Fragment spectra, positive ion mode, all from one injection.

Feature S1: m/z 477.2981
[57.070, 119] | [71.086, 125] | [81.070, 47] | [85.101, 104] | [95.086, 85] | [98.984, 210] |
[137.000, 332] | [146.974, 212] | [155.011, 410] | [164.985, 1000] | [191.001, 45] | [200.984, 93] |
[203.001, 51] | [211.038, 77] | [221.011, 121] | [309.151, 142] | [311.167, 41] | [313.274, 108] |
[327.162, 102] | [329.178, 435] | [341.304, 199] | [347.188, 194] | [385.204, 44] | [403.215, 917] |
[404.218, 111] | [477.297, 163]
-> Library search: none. No confident formula. Low-mass fragments fit 95.086 C7H11+, 85.101 C6H13+, 71.086 C5H11+, 57.070 C4H9+. It comes off at 7.6 min.

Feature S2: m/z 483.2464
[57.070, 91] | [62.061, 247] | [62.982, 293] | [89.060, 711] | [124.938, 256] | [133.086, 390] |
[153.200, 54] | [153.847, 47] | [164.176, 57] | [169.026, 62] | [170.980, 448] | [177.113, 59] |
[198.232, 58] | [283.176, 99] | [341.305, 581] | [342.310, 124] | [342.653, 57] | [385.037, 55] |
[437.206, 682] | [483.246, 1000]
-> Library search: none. No confident formula. Losses from the precursor: C2H6O to 437.206. Low-mass fragments fit 133.086 C6H13O3+, 89.060 C4H9O2+, 62.061 C2H8NO+, 57.070 C4H9+. Often a marker: 133.086 (polyethylene glycol unit), 89.060 (polyethylene glycol unit); isomers are possible. It comes off at 7.6 min.

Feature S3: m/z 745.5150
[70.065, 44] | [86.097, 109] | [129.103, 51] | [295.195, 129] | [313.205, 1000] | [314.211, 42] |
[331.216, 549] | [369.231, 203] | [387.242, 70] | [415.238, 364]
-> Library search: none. Ranked ion formulas (unconfirmed): C46H69N2O6+ 0.10. Low-mass fragments fit 129.103 C6H13N2O+, 86.097 C5H12N+. It comes off at 7.6 min.

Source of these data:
Organism or sample type: Mus musculus
Mass spectrometer: Q Exactive
Extract: methanol-water (1:1)
Method: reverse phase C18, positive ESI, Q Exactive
Dataset: ABX 3D Mouse Plates 1-16
